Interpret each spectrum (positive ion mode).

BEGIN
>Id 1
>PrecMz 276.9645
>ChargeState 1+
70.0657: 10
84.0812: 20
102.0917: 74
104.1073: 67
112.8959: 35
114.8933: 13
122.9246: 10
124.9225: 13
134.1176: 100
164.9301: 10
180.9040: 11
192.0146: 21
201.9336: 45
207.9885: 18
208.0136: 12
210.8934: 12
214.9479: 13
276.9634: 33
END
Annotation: Mass differences fit C2H5NO2 to 201.9336. By mass alone: 70.0657 C4H8N+. Eluted at 0.3 min.

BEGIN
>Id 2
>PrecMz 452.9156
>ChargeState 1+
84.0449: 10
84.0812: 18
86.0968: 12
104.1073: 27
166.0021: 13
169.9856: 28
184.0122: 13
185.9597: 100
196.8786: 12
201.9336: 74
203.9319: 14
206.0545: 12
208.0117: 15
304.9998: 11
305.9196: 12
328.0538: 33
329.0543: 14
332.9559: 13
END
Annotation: By mass alone: 104.1073 C5H14NO+, 86.0968 C5H12N+, 84.0812 C5H10N+, 84.0449 C4H6NO+. Eluted at 0.4 min.

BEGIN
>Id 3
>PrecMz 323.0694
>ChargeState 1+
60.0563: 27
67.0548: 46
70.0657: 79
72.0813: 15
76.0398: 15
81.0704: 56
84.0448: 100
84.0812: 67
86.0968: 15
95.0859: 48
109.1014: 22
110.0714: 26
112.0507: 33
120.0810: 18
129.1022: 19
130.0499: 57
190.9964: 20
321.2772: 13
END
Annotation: By mass alone: 130.0499 C5H8NO3+, 120.0810 C8H10N+, 112.0507 C4H6N3O+, 110.0714 C5H8N3+, 109.1014 C8H13+, 95.0859 C7H11+, 86.0968 C5H12N+, 84.0812 C5H10N+, 84.0448 C4H6NO+, 81.0704 C6H9+, 76.0398 C2H6NO2+, 72.0813 C4H10N+, 70.0657 C4H8N+, 67.0548 C5H7+. Eluted at 0.5 min.

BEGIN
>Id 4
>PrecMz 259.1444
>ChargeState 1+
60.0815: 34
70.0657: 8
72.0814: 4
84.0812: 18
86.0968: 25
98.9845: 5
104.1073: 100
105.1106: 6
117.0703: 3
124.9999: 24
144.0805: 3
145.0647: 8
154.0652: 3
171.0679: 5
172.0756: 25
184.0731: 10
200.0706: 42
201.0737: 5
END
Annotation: Best ion formula, uncertain: C15H19N2O2+. Eluted at 0.5 min.
Peak formulas, by exact mass: 60.0815 C3H10N+ loss of C12H9NO2; 70.0657 C4H8N+ loss of C11H11NO2; 84.0812 C5H10N+ loss of C10H9NO2; 86.0968 C5H12N+ loss of C10H7NO2; 104.1073 C5H14NO+ loss of C10H5NO; 145.0647 C10H9O+ loss of C5H10N2O; 172.0756 C11H10NO+ loss of C4H9NO; 200.0706 C12H10NO2+ loss of C3H9N

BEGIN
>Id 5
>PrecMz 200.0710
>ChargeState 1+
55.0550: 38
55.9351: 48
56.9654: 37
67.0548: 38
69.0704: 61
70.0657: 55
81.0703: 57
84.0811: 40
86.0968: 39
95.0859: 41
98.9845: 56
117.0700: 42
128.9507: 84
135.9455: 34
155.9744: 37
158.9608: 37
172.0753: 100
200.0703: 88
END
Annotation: Mass differences fit CO to 172.0753. By mass alone: 117.0700 C9H9+, 67.0548 C5H7+. Eluted at 1.1 min.

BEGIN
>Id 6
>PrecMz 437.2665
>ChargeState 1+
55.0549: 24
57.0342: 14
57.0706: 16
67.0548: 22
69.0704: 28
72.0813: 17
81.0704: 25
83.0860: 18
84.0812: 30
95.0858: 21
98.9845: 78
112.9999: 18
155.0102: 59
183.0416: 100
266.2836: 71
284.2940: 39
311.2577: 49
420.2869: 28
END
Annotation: By mass alone: 95.0858 C7H11+, 84.0812 C5H10N+, 83.0860 C6H11+, 81.0704 C6H9+, 72.0813 C4H10N+, 69.0704 C5H9+, 67.0548 C5H7+, 57.0706 C4H9+, 57.0342 C3H5O+, 55.0549 C4H7+. Eluted at 3.2 min.

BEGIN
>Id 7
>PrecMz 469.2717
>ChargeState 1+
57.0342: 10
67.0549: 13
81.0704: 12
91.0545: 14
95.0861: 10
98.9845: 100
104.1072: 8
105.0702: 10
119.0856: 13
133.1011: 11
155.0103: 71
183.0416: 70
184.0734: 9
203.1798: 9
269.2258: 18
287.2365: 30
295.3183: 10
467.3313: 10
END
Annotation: By mass alone: 133.1011 C10H13+, 119.0856 C9H11+, 105.0702 C8H9+, 104.1072 C5H14NO+, 95.0861 C7H11+, 91.0545 C7H7+, 81.0704 C6H9+, 67.0549 C5H7+, 57.0342 C3H5O+. Candidate ion formulas, none certain: C25H42O6P+ (89% of fragment height). Eluted at 3.3 min.

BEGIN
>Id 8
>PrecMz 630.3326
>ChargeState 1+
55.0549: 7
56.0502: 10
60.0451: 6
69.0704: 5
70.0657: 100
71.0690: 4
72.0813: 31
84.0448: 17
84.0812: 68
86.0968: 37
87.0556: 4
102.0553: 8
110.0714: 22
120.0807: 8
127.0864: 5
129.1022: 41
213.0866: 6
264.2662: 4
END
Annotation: By mass alone: 120.0807 C8H10N+, 110.0714 C5H8N3+, 102.0553 C4H8NO2+, 86.0968 C5H12N+, 84.0812 C5H10N+, 84.0448 C4H6NO+, 72.0813 C4H10N+, 70.0657 C4H8N+, 60.0451 C2H6NO+, 56.0502 C3H6N+, 55.0549 C4H7+. Candidate ion formulas, none certain: C40H44N3O4+ (95% of fragment height). Eluted at 6.1 min.

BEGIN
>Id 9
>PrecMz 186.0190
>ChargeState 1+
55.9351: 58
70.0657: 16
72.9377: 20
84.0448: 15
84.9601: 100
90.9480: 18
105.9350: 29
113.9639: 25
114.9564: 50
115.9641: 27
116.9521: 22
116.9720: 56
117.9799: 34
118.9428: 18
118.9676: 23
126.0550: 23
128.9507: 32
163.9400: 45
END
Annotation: Reads as inorganic or metal-containing ion. Eluted at 6.7 min.

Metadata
Sample origin: Mus musculus
Mass spectrometer: Q Exactive Plus
Intestine segment position: B
Treatment: vehicle
Health: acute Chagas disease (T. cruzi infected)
Material: large intestine tissue
Time: 10 days of treatment
Project: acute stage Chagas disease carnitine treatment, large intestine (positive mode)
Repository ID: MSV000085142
